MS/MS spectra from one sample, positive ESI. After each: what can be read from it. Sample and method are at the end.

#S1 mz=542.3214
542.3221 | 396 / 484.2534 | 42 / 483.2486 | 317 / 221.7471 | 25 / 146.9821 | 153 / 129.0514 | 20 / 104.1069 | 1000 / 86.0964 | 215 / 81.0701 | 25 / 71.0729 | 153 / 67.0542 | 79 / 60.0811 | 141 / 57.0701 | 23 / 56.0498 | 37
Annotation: Likely formula C26H50NO7P ([M+Na]+, ion C26H50NNaO7P+). Confidence 0.97. Retention 13.1 min.
Assigned peaks: 60.0811: C3H10N+; 67.0542: C5H7+; 86.0964: C5H12N+; 104.1069: C5H14NO+; 146.9821: C2H5NaO4P+; 483.2486: C23H41NaO7P+ (C3H9N lost); 542.3221: C26H50NNaO7P+ precursor

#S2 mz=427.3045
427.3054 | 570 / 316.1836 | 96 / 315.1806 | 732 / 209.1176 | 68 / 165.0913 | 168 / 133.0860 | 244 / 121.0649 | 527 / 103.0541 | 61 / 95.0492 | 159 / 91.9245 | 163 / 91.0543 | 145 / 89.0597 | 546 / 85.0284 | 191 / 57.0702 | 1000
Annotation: [M+H]+ of C24H42O6, probably CC(C)(C)CC(C)(C)c1ccc(OCCOCCOCCOCCOCCO)cc1. Confidence 0.72. Retention 12.9 min.
Assigned peaks: 57.0702: C4H9+; 85.0284: C4H5O2+; 91.0543: C7H7+; 95.0492: C6H7O+; 103.0541: C8H7+; 121.0649: C8H9O+; 165.0913: C10H13O2+; 209.1176: C12H17O3+; 315.1806: C16H27O6+ (C8H16 lost); 427.3054: C24H43O6+ precursor
Structure candidates for C24H42O6 [M+H]+, most likely first: 0.72 CC(C)(C)CC(C)(C)c1ccc(OCCOCCOCCOCCOCCO)cc1; 0.28 not listed

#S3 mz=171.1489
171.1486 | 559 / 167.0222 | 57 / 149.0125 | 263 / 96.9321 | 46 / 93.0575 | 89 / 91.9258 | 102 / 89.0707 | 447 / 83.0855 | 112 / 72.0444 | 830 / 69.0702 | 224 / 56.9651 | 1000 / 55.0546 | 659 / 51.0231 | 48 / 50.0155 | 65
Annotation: Likely formula C9H18N2O ([M+H]+, ion C9H19N2O+). Confidence 0.94. Retention 13.1 min.
Assigned peaks: 51.0231: C4H3+ (C5H16N2O lost); 55.0546: C4H7+ (C5H12N2O lost); 69.0702: C5H9+ (C4H10N2O lost); 72.0444: C3H6NO+ (C6H13N lost); 83.0855: C6H11+ (C3H8N2O lost); 89.0707: C3H9N2O+ (C6H10 lost); 171.1486: C9H19N2O+ precursor
Structure candidates for C9H18N2O [M+H]+, most likely first: 0.38 3-Cyclohexyl-1,1-dimethylurea, CN(C)C(=O)NC1CCCCC1; 0.62 not listed

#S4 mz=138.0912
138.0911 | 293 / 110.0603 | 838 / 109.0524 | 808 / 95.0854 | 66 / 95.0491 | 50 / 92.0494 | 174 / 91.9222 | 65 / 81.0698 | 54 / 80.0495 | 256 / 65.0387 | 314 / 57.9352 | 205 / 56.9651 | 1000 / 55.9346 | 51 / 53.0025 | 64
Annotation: Composition C8H12NO+; not identified further. Confidence 0.98. Retention 13.1 min.
Assigned peaks: 53.0025: C3HO+ (C5H11N lost); 65.0387: C5H5+ (C3H7NO lost); 80.0495: C5H6N+ (C3H6O lost); 81.0698: C6H9+ (C2H3NO lost); 92.0494: C6H6N+ (C2H6O lost); 95.0491: C6H7O+ (C2H5N lost); 95.0854: C7H11+ (HNCO lost); 109.0524: C6H7NO+•; 110.0603: C6H8NO+ (C2H4 lost); 138.0911: C8H12NO+ precursor

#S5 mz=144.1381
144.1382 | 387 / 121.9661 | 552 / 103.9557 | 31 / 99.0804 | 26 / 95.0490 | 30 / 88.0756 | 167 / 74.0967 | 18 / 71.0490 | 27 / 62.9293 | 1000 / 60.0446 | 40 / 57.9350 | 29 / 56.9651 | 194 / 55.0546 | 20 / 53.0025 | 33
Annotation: Composition C8H18NO+; not identified further. This scan alone may not settle the call. Much of the strong signal is not assigned to this ion. Retention 13.1 min.

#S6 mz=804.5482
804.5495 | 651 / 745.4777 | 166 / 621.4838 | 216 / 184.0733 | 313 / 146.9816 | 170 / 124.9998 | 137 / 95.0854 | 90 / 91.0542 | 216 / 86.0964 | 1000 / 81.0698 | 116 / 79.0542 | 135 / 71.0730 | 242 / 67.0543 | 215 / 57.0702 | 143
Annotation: Precursor loses C3H9N to 745.4777. Fragments with one fitting formula: 95.0854 C7H11+, 91.0542 C7H7+, 86.0964 C5H12N+, 81.0698 C6H9+, 79.0542 C6H7+, 67.0543 C5H7+, 57.0702 C4H9+. Commonly read as 91.0542 (benzyl or tropylium), though other structures fit. Retention 12.9 min.

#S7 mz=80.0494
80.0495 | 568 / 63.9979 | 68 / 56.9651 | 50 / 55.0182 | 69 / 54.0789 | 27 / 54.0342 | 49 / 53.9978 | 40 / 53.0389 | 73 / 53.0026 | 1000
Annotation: Composition C5H6N+; not identified further. This scan alone may not settle the call. Much of the strong signal is not assigned to this ion. Retention 13.1 min.

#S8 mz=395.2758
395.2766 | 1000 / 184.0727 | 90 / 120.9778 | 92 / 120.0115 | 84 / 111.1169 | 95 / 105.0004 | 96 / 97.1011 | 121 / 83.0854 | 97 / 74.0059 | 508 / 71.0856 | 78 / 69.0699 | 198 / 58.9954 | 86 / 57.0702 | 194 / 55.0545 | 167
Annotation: Composition C21H40NaO5+; not identified further. This ion alone may not settle the call. Retention 13.1 min.

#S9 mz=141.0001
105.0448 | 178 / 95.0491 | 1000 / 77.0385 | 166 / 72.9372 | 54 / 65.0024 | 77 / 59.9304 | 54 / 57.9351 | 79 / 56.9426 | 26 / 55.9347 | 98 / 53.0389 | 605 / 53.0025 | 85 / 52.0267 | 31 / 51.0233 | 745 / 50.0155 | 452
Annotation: Composition C6H5O2S+; not identified further. Confidence 1.00. Retention 12.9 min.
Assigned peaks: 50.0155: C4H2+•; 51.0233: C4H3+ (C2H2O2S lost); 53.0025: C3HO+ (C3H4OS lost); 53.0389: C4H5+ (C2O2S lost); 65.0024: C4HO+ (C2H4OS lost); 77.0385: C6H5+ (O2S lost)

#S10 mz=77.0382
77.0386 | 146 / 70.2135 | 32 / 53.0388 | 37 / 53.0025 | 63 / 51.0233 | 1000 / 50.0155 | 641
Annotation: Ion formula probably C6H5+. Confidence 0.67. Retention 13.0 min.
Assigned peaks: 50.0155: C4H2+•; 51.0233: C4H3+ (C2H2 lost); 77.0386: C6H5+ precursor

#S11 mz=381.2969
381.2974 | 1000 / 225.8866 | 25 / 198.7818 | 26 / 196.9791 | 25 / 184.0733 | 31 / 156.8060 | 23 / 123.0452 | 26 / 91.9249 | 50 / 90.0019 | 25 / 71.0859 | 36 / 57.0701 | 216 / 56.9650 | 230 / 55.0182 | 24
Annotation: Composition C21H42NaO4+; not identified further. This ion alone may not settle the call. Retention 13.2 min.

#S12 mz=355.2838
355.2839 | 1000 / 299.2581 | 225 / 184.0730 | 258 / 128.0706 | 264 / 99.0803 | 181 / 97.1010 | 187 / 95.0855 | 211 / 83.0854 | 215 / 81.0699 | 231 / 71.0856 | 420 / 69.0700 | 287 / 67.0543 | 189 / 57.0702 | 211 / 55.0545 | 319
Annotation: Fragments with one fitting formula: 128.0706 C6H10NO2+, 99.0803 C6H11O+, 97.1010 C7H13+, 95.0855 C7H11+, 83.0854 C6H11+, 81.0699 C6H9+, 71.0856 C5H11+, 69.0700 C5H9+, 67.0543 C5H7+, 57.0702 C4H9+, 55.0545 C4H7+. Retention 13.1 min.

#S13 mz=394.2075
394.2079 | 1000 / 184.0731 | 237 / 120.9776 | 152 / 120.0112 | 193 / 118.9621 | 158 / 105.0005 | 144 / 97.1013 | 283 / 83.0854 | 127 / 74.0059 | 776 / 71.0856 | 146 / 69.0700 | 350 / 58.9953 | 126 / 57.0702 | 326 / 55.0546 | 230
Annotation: Candidate ion formulas, none certain: C18H36NO4S2+, score 0.76. The first would be C18H35NO4S2 as [M+H]+. Assuming C18H36NO4S2+: assigned ions: 120.9776 C3H5OS2+, 120.0112 C3H6NO2S+, 118.9621 C3H3OS2+, 105.0005 C3H5O2S+, 97.1013 C7H13+, 83.0854 C6H11+, 74.0059 C2H4NS+, 71.0856 C5H11+, 69.0700 C5H9+, 58.9953 C2H3S+, 57.0702 C4H9+, 55.0546 C4H7+. Retention 12.9 min.

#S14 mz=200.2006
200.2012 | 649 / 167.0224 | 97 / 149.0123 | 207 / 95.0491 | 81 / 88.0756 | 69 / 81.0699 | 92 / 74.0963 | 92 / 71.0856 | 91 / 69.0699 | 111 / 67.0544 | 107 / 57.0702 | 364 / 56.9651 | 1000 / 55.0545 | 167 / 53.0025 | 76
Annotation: Composition C12H26NO+; not identified further. Retention 12.9 min.

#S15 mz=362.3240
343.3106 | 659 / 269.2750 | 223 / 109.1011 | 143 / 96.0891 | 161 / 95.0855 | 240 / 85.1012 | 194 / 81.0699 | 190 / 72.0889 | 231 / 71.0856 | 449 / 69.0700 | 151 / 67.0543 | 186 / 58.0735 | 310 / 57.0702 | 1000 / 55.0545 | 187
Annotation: Fragments with one fitting formula: 109.1011 C8H13+, 95.0855 C7H11+, 85.1012 C6H13+, 81.0699 C6H9+, 71.0856 C5H11+, 69.0700 C5H9+, 67.0543 C5H7+, 57.0702 C4H9+, 55.0545 C4H7+. Retention 13.0 min.

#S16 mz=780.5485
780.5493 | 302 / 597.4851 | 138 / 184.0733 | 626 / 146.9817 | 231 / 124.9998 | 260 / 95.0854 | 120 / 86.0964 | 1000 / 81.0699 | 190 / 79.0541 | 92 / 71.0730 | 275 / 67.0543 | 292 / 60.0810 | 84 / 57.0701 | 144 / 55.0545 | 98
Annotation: Likely the lipid PC 34:2 (C42H80NO8P, [M+Na]+). This ion alone may not settle the call. Confidence 0.90. Retention 13.1 min.
Assigned peaks: 55.0545: C4H7+; 57.0701: C4H9+; 60.0810: C3H10N+; 67.0543: C5H7+; 79.0541: C6H7+; 81.0699: C6H9+; 86.0964: C5H12N+; 95.0854: C7H11+; 146.9817: C2H5NaO4P+; 780.5493: C42H80NNaO8P+ precursor

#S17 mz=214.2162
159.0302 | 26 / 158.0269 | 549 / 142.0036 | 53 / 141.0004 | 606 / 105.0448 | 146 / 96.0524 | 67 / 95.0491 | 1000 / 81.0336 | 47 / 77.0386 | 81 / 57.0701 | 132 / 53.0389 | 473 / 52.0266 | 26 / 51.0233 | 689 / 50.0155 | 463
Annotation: Ion formula probably C13H28NO+. Retention 12.9 min.

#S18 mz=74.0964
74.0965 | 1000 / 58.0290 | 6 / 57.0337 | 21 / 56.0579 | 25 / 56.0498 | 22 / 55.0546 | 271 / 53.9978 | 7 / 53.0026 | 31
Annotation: Ion formula probably C4H12N+. Retention 13.0 min.

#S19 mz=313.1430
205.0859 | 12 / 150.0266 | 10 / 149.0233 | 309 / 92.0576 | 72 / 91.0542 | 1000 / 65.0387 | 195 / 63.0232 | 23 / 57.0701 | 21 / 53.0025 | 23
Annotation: Likely Benzyl butyl phthalate, CCCCOC(=O)c1ccccc1C(=O)OCc1ccccc1 or a close isomer (C19H20O4, [M+H]+). Class: Benzene and substituted derivatives. Confidence 0.84. Retention 13.0 min.
Assigned peaks: 65.0387: C5H5+; 91.0542: C7H7+; 149.0233: C8H5O3+ (C11H16O lost)
Structure candidates for C19H20O4 [M+H]+, most likely first: 0.84 Benzyl butyl phthalate, CCCCOC(=O)c1ccccc1C(=O)OCc1ccccc1; 0.16 not listed

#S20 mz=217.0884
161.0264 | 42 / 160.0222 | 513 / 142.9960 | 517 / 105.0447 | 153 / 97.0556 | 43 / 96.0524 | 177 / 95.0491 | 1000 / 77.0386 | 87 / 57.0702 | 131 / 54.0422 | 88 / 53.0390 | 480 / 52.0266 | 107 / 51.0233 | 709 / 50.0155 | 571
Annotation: Fragments with one fitting formula: 95.0491 C6H7O+, 57.0702 C4H9+, 53.0390 C4H5+, 51.0233 C4H3+. Candidate ion formulas, none certain: C10H17O3S+, score 0.27. Retention 13.1 min.

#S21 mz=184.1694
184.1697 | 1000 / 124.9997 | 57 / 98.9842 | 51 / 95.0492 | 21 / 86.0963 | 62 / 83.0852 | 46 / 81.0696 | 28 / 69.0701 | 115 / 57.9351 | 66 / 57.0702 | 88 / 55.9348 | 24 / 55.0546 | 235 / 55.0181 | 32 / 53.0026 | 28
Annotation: Composition C11H22NO+; not identified further. This scan alone may not settle the call. Confidence 0.97. Retention 13.0 min.
Assigned peaks: 53.0026: C3HO+ (C8H21N lost); 55.0181: C3H3O+ (C8H19N lost); 55.0546: C4H7+ (C7H15NO lost); 57.0702: C4H9+ (C7H13NO lost); 69.0701: C5H9+ (C6H13NO lost); 81.0696: C6H9+ (C5H13NO lost); 83.0852: C6H11+ (C5H11NO lost); 86.0963: C5H12N+ (C6H10O lost); 95.0492: C6H7O+ (C5H15N lost); 184.1697: C11H22NO+ precursor

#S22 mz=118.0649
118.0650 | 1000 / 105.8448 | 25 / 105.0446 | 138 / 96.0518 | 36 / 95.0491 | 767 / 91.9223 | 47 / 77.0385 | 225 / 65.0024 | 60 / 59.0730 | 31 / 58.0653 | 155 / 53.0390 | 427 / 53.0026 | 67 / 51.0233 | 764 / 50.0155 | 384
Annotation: Composition C8H8N+; not identified further. Confidence 0.99. Retention 13.0 min.
Assigned peaks: 50.0155: C4H2+•; 51.0233: C4H3+ (C4H5N lost); 53.0390: C4H5+ (C4H3N lost); 77.0385: C6H5+ (C2H3N lost); 118.0650: C8H8N+ precursor

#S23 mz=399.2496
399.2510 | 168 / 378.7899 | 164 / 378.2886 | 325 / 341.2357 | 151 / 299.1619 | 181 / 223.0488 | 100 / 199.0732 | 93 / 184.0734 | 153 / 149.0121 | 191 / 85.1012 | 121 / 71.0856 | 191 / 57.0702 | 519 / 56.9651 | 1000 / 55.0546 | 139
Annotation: Ion formula probably C18H40O7P+. This scan alone may not settle the call. Much of the strong signal is not assigned to this ion. Retention 12.9 min.

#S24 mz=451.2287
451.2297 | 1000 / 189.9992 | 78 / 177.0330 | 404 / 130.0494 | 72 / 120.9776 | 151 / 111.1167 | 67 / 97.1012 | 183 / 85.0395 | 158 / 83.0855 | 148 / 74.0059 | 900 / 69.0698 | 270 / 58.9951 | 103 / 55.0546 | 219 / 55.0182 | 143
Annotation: Fragments with one fitting formula: 130.0494 C5H8NO3+, 111.1167 C8H15+, 97.1012 C7H13+, 85.0395 C3H5N2O+, 83.0855 C6H11+, 69.0698 C5H9+, 55.0546 C4H7+, 55.0182 C3H3O+. Candidate ion formulas, none certain: C20H39N2O5S2+, score 0.08. Retention 13.1 min.

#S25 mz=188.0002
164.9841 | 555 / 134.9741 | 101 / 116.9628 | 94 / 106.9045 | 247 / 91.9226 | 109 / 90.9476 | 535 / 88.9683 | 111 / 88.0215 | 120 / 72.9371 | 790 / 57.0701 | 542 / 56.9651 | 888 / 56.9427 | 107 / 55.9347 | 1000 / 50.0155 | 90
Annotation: Reads as inorganic or metal-containing ion. Confidence 0.80. Retention 12.8 min.

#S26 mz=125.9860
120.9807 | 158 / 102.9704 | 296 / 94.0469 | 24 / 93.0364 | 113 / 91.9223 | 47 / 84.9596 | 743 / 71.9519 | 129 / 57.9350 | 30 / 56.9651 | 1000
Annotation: Reads as inorganic or metal-containing ion. Confidence 0.80. Retention 12.9 min.

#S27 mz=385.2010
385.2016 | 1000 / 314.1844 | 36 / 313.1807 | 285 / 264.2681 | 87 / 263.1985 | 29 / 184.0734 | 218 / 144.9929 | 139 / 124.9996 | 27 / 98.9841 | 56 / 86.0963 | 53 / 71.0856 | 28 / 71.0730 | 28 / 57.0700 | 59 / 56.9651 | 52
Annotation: Fragments with one fitting formula: 86.0963 C5H12N+, 71.0856 C5H11+, 57.0700 C4H9+. Retention 13.2 min.

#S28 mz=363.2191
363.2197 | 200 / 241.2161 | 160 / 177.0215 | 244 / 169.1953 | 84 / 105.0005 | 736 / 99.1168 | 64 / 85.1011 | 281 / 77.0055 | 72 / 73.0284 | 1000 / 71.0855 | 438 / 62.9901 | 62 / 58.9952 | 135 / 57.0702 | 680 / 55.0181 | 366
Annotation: Ion formula probably C18H35O5S+. Confidence 0.80. Retention 13.1 min.
Assigned peaks: 55.0181: C3H3O+; 57.0702: C4H9+; 58.9952: C2H3S+; 62.9901: CH3OS+; 71.0855: C5H11+; 73.0284: C3H5O2+; 77.0055: C2H5OS+; 85.1011: C6H13+; 99.1168: C7H15+; 105.0005: C3H5O2S+; 169.1953: C12H25+ (C6H10O5S lost); 177.0215: C6H9O4S+ (C12H26O lost); 241.2161: C15H29O2+ (C3H6O3S lost); 363.2197: C18H35O5S+ precursor
Structure candidates for C18H34O5S [M+H]+, most likely first: 0.17 CCCCCCCCCCCCOC(=O)CCS(=O)CCC(=O)O (in silico); 0.83 not listed

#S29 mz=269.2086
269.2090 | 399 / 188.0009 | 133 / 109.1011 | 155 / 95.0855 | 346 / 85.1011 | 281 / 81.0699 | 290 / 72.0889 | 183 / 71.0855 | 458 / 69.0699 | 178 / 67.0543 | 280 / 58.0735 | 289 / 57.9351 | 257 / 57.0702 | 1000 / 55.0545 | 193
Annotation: Likely formula C14H30O3 ([M+Na]+, ion C14H30NaO3+). Confidence 0.75. Retention 13.1 min.
Assigned peaks: 55.0545: C4H7+; 57.0702: C4H9+; 67.0543: C5H7+; 69.0699: C5H9+; 71.0855: C5H11+ (C9H19NaO3 lost); 81.0699: C6H9+ (C8H21NaO3 lost); 85.1011: C6H13+ (C8H17NaO3 lost); 95.0855: C7H11+ (C7H19NaO3 lost); 109.1011: C8H13+ (C6H17NaO3 lost); 269.2090: C14H30NaO3+ precursor
Structure candidates for C14H30O3 [M+Na]+, most likely first: 0.07 2-(2-decoxyethoxy)ethanol, CCCCCCCCCCOCCOCCO; 0.04 1-(trioxidanyl)tetradecane, CCCCCCCCCCCCCCOOO; 0.89 not listed

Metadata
Organism or sample type: Homo sapiens
Acquired on: Q Exactive
Sample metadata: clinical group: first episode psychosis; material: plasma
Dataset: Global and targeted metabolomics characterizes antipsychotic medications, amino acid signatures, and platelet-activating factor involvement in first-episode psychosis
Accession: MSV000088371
